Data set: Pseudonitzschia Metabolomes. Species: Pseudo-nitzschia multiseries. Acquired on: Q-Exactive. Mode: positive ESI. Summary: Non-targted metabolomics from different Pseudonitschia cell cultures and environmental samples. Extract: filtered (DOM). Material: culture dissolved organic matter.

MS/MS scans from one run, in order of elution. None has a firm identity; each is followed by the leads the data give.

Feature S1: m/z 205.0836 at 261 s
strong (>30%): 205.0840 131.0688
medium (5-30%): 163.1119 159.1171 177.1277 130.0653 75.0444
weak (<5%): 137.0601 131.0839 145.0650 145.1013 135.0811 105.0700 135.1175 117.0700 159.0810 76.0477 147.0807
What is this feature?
Ion formula probably C10H14NaO3+. Another ion of the same compound would help confirm this.

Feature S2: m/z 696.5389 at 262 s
strong (>30%): 696.5393 [C36H70N7O6+ precursor]
medium (5-30%): 210.1492 [C12H20NO2+] 100.1122 [C6H14N+] 209.1651 [C12H21N2O+] 182.1541 [C11H20NO+] 453.3443 [C24H45N4O4+] 343.3076 [C18H39N4O2+]
weak (<5%): 679.5113 [C36H67N6O6+ (loss of NH3)] 227.1758 [C12H23N2O2+] 470.3727 336.2290 [C18H30N3O3+] 226.1921 [C12H24N3O+] 128.0707 [C6H10NO2+] 326.2802 [C18H36N3O2+] 435.3334 [C24H43N4O3+] 337.2122 [C18H29N2O4+] 569.4767 678.5275 [C36H68N7O5+ (loss of H2O)]
Which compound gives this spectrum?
Ion formula probably C36H70N7O6+.

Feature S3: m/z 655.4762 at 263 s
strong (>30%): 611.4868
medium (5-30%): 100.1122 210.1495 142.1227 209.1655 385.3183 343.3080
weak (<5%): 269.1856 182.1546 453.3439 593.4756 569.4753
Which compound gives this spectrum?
Losses from the precursor: CO2 to 611.4868. By mass alone: 142.1227 C8H16NO+, 100.1122 C6H14N+.

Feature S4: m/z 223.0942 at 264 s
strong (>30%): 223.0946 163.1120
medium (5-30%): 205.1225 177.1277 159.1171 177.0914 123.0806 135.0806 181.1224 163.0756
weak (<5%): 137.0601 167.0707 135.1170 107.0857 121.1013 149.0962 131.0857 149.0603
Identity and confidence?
Likely formula C10H16O4 ([M+Na]+, ion C10H16NaO4+).

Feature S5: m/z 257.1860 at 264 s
strong (>30%): 98.0965 [C6H12N+ (loss of C7H13NO3)] 165.0893 151.0739
medium (5-30%): 179.0710 179.1064 [C11H15O2+ (loss of C2H10N2O)] 207.1016 86.0966 [C5H12N+ (loss of C8H13NO3)] 181.0857 208.1338 [C12H18NO2+ (loss of CH7NO)] 239.1282 123.0805 [C8H11O+ (loss of C5H14N2O2)] 107.0861 [C8H11+ (loss of C5H14N2O3)] 193.0866 139.0756 [C8H11O2+ (loss of C5H14N2O)] 137.0598 [C8H9O2+ (loss of C5H16N2O)] 105.0701 [C8H9+ (loss of C5H16N2O3)] 197.1293 [C10H17N2O2+ (loss of C3H8O)] 95.0491 [C6H7O+ (loss of C7H18N2O2)]
Best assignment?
Ion formula probably C13H25N2O3+.
Structure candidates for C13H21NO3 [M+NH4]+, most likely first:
Levomoprolol, COc1ccccc1OCC(O)CNC(C)C: 0.10
other: 0.90

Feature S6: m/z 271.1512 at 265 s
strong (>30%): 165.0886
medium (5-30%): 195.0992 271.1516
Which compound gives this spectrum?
Unknown.

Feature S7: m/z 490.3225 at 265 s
strong (>30%): 89.0599 [C4H9O2+] 133.0861 [C6H13O3+]
medium (5-30%): 177.1125 [C8H17O4+] 415.2543 [C18H39O10+ (loss of C3H9NO)] 87.0442 [C4H7O2+] 473.2973 [C21H45O11+ (loss of NH3)]
weak (<5%): 371.2294 103.0756 221.1383 283.1759 327.2019
Annotation?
Likely COCCOCCOCCOCCOCCOCCOCCOCCOCCOCCO (C21H44O11, [M+NH4]+). Class: Organooxygen compounds.
Structure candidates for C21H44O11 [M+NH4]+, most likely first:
COCCOCCOCCOCCOCCOCCOCCOCCOCCOCCO: 0.72
other: 0.28

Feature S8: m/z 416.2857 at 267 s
strong (>30%): 89.0599 [C4H9O2+] 133.0861 [C6H13O3+]
medium (5-30%): 283.1750 [C12H27O7+ (loss of C6H15NO2)] 177.1125 [C8H17O4+] 399.2596 [C18H39O9+ (loss of NH3)] 341.2178 [C15H33O8+ (loss of C3H9NO)] 103.0755 [C5H11O2+] 87.0443 [C4H7O2+] 147.1017 [C7H15O3+]
weak (<5%): 107.0706 239.1493
What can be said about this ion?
Likely formula C18H38O9 ([M+NH4]+, ion C18H42NO9+). Class: Organooxygen compounds.
Structure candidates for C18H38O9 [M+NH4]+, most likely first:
3,6,9,12,15,18,21,24-octaoxahexacosan-1-ol, CCOCCOCCOCCOCCOCCOCCOCCOCCO: 0.23
other: 0.77

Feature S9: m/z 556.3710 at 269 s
strong (>30%): 210.1491 [C12H20NO2+] 512.3810 [C26H50N5O5+ (loss of CO2)] 142.1228 [C8H16NO+] 100.1121 [C6H14N+] 269.1859 [C14H25N2O3+] 495.3545 [C26H47N4O5+ (loss of CH3NO2)]
medium (5-30%): 182.1541 [C11H20NO+] 209.1651 [C12H21N2O+] 337.2122 [C18H29N2O4+] 385.3177 [C20H41N4O3+ (loss of C7H9NO4)] 228.1596 [C12H22NO3+] 494.3703 [C26H48N5O4+ (loss of CH2O3)] 244.2020 [C12H26N3O2+] 354.2393 [C18H32N3O4+] 227.1757 [C12H23N2O2+] 128.0707 [C6H10NO2+] 368.2910 [C20H38N3O3+ (loss of C7H12N2O4)] 268.2018 [C14H26N3O2+]
What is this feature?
Likely formula C27H49N5O7 ([M+H]+, ion C27H50N5O7+).

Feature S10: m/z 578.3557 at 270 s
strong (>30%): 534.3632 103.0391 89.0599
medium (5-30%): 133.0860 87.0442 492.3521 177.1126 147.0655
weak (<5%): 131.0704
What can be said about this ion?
Formula candidates: C28H52NO11+ (98% of fragment height). By mass alone: 147.0655 C6H11O4+, 133.0860 C6H13O3+, 103.0391 C4H7O3+, 89.0599 C4H9O2+, 87.0442 C4H7O2+. Possible markers: 133.0860 (polyethylene glycol unit), 89.0599 (polyethylene glycol unit).

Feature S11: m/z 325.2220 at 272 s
strong (>30%): 89.0599 [C4H9O2+] 117.0912 [C6H13O2+] 133.0862 [C6H13O3+ (loss of C9H20O4)] 151.0970 [C6H15O4+ (loss of C9H18O3)]
medium (5-30%): 307.1183 103.0756 [C5H11O2+] 261.1117 173.0965 [C12H13O+ (loss of C3H20O6)] 219.1012 247.0953 279.1206 233.1170 289.1071 147.1019 [C7H15O3+ (loss of C8H18O4)] 201.0909 215.1067 243.1020 159.1173 [C12H15+ (loss of C3H18O7)]
What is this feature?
Likely formula C15H32O7 ([M+H]+, ion C15H33O7+).

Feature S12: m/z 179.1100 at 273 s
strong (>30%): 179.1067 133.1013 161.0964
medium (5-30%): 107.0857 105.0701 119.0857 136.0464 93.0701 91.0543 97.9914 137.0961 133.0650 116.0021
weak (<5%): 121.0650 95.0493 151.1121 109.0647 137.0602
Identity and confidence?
Unknown.

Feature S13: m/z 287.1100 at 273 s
strong (>30%): 287.1101 [C11H20NaO7+ precursor]
medium (5-30%): 215.1259 [C9H20NaO4+ (loss of C2O3)] 229.1052 [C9H18NaO5+ (loss of C2H2O2)]
weak (<5%): 97.0652 [C6H9O+ (loss of C5H11NaO6)] 123.0805 [C8H11O+ (loss of C3H9NaO6)] 107.0854 [C8H11+ (loss of C3H9NaO7)] 105.0701 [C8H9+ (loss of C3H11NaO7)] 181.0861 [C10H13O3+ (loss of CH7NaO4)] 163.0751 [C10H11O2+ (loss of CH9NaO5)] 191.0707 [C11H11O3+ (loss of H9NaO4)] 145.1014 [C11H13+ (loss of H7NaO7)] 209.0807 [C11H13O4+ (loss of H7NaO3)] 135.0805 [C9H11O+ (loss of C2H9NaO6)] 115.0757 [C6H11O2+ (loss of C5H9NaO5)] 109.0649 [C7H9O+ (loss of C4H11NaO6)] 177.0914 153.0551 [C8H9O3+ (loss of C3H11NaO4)] 167.0708 [C9H11O3+ (loss of C2H9NaO4)]
What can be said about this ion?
Ion formula probably C11H20NaO7+.

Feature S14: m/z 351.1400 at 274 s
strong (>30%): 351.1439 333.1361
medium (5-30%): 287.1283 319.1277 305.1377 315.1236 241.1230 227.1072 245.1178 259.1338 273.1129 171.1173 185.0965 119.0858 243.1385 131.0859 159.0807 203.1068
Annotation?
By mass alone: 171.1173 C13H15+, 131.0859 C10H11+, 119.0858 C9H11+.

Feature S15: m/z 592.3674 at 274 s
strong (>30%): 592.3690 [C28H51N5NaO7+ precursor]
medium (5-30%): 89.0598 492.3524 [C24H47N5NaO4+ (loss of C4H4O3)] 133.0860
weak (<5%): 90.0632 134.0894 87.0442 [C4H7O2+] 506.3328 177.1122 103.0390 [C4H7O3+]
Which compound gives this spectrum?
Ion formula probably C28H51N5NaO7+. Another ion of the same compound would help confirm this.

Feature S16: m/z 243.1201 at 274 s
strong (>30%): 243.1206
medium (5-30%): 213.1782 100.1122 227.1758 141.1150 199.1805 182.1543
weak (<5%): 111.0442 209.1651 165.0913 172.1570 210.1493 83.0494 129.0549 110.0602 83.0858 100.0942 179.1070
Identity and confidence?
The ion is C10H20NaO5+. Another ion of the same compound would help confirm this.

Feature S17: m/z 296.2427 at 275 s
strong (>30%): 251.1855 [C12H27O5+ (loss of C2H7N)] 117.0911 [C6H13O2+ (loss of C8H21NO3)]
medium (5-30%): 175.1331 89.0599 [C4H9O2+] 135.1017 [C6H15O3+ (loss of C8H19NO2)] 133.0862 [C6H13O3+ (loss of C8H21NO2)] 193.1435 [C9H21O4+ (loss of C5H13NO)]
weak (<5%): 99.0805 233.1754
What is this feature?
Tentatively CCOCC(C)OCC(C)OCC(C)OCC(C)O (C14H30O5, [M+NH4]+). Class: Organooxygen compounds.
Structure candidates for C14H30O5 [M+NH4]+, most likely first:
CCOCC(C)OCC(C)OCC(C)OCC(C)O: 0.62
2-[2-[2-(2-ethoxypropoxy)propoxy]propoxy]propan-1-ol, CCOC(C)COC(C)COC(C)COC(C)CO: 0.06
other: 0.32

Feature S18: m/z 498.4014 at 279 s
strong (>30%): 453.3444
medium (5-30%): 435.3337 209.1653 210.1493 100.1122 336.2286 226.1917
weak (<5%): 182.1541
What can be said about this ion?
Losses from the precursor: C2H7N to 453.3444. By mass alone: 100.1122 C6H14N+.

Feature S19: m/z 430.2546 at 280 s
strong (>30%): 117.0548 [C5H9O3+] 200.1284 [C10H18NO3+] 182.0815 [C9H12NO3+] 327.1918 [C16H27N2O5+ (loss of C4H9NO2)] 89.0599 [C4H9O2+] 133.0861 [C6H13O3+] 126.0916 [C7H12NO+]
medium (5-30%): 217.1550 [C10H21N2O3+] 398.2304 [C19H32N3O6+ (loss of CH4O)] 214.1081 [C10H16NO4+] 87.0443 [C4H7O2+] 239.1490 [C10H23O6+ (loss of C10H13N3O)] 330.2385 [C16H32N3O4+ (loss of C4H4O3)] 210.1490 [C12H20NO2+] 168.1020 [C9H14NO2+] 100.1122 [C6H14N+] 118.0503 [C4H8NO3+] 99.0443 [C5H7O2+]
Best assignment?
Likely formula C20H35N3O7 ([M+H]+, ion C20H36N3O7+).

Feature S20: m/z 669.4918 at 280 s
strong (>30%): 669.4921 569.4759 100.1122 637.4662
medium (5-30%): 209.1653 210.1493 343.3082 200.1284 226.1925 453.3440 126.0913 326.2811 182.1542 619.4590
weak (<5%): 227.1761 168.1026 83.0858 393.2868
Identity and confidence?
Losses from the precursor: CH4O to 637.4662. By mass alone: 168.1026 C9H14NO2+, 126.0913 C7H12NO+, 100.1122 C6H14N+, 83.0858 C6H11+.

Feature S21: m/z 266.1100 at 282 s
strong (>30%): 182.0498 [C6H8N5S+ (loss of C5H8O)] 266.1073 [C11H16N5OS+ precursor]
medium (5-30%): 248.0968 [C11H14N5S+ (loss of H2O)] 231.0701 [C11H11N4S+ (loss of H2O + NH3)] 248.1288
weak (<5%): 91.0544 92.0577
What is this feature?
Likely formula C11H15N5OS ([M+H]+, ion C11H16N5OS+).
Structure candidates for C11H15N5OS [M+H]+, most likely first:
CSc1nc(NCC=C(C)CO)c2[nH]cnc2n1: 0.34
other: 0.66

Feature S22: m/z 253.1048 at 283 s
strong (>30%): 107.0469 [C5H8NaO+ (loss of C6H10O4)] 253.1050 [C11H18NaO5+ precursor]
medium (5-30%): 177.0889 [C9H14NaO2+ (loss of C2H4O3)] 195.0999 [C9H16NaO3+ (loss of C2H2O2)] 235.1324 113.0597 [C6H9O2+ (loss of C5H9NaO3)] 193.0856 [C11H13O3+ (loss of H5NaO2)] 207.1011
weak (<5%): 147.0802 [C10H11O+ (loss of CH7NaO4)] 119.0857 [C9H11+ (loss of C2H7NaO5)] 175.1118 123.0804 [C8H11O+ (loss of C3H7NaO4)] 161.0963 189.1274 221.0790 133.1016 189.0909 151.0751
What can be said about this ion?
Likely formula C11H18O5 ([M+Na]+, ion C11H18NaO5+). A better scan would help confirm this.

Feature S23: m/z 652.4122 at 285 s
strong (>30%): 89.0598 [C4H9O2+] 133.0863 [C6H13O3+]
medium (5-30%): 177.1125 [C8H17O4+] 237.1566 87.0443 [C4H7O2+] 238.1596 587.8090
weak (<5%): 571.5847 407.8677 357.8220 198.2193 189.8810
Annotation?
Likely HO-PEG14-OH, OCCOCCOCCOCCOCCOCCOCCOCCOCCOCCOCCOCCOCCOCCO (C28H58O15, [M+NH4]+). Class: Organooxygen compounds.
Structure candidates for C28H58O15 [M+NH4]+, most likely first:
HO-PEG14-OH, OCCOCCOCCOCCOCCOCCOCCOCCOCCOCCOCCOCCOCCOCCO: 0.84
other: 0.16

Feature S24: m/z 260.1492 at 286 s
strong (>30%): 198.1490 [C11H20NO2+ (loss of CH2O3)] 178.0865 [C10H12NO2+ (loss of C2H10O3)] 86.0602 [C4H8NO+ (loss of C8H14O4)] 170.1542 [C10H20NO+ (loss of C2H2O4)]
medium (5-30%): 215.1759 228.1233 [C11H18NO4+ (loss of CH4O)] 150.0916 [C9H12NO+ (loss of C3H10O4)] 111.0442 [C6H7O2+ (loss of C6H15NO3)] 101.0598 [C5H9O2+ (loss of C7H13NO3)] 196.0971 [C10H14NO3+ (loss of C2H8O2)] 115.0755 [C6H11O2+ (loss of C6H11NO3)] 161.0811 [C7H13O4+ (loss of C5H9NO)] 260.1479 [C12H22NO5+ precursor] 129.0548 [C6H9O3+ (loss of C6H13NO2)] 152.1072 [C9H14NO+ (loss of C3H8O4)] 118.0864 [C5H12NO2+ (loss of C7H10O3)] 143.0705 [C7H11O3+ (loss of C5H11NO2)]
weak (<5%): 200.1283 [C10H18NO3+ (loss of C2H4O2)]
What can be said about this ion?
Likely formula C12H21NO5 ([M+H]+, ion C12H22NO5+).
Structure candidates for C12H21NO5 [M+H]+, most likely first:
O=C(O)CCCCCCC(=O)NCCCC(=O)O (in silico): 0.10
other: 0.90

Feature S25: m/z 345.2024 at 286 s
strong (>30%): 182.1178 [C10H16NO2+ (loss of C6H13NO4)] 313.1756 [C15H25N2O5+ (loss of CH4O)] 281.1496 [C14H21N2O4+ (loss of C2H8O2)] 100.0394 [C4H6NO2+]
medium (5-30%): 115.0391 [C5H7O3+] 83.0857 [C6H11+] 100.1122 [C6H14N+] 214.1441 [C11H20NO3+ (loss of C5H9NO3)] 199.1442 [C10H19N2O2+ (loss of C6H10O4)] 345.2026 [C16H29N2O6+ precursor] 200.1284 [C10H18NO3+ (loss of C6H11NO3)] 142.1229 [C8H16NO+] 231.1707 [C11H23N2O3+ (loss of C5H6O3)]
weak (<5%): 87.0442 327.1919
What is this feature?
Likely COC(=O)CCC(=O)NCCCCCCNC(=O)CCC(=O)OC (C16H28N2O6, [M+H]+).
Structure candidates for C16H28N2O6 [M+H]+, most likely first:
COC(=O)CCC(=O)NCCCCCCNC(=O)CCC(=O)OC: 0.71
other: 0.29
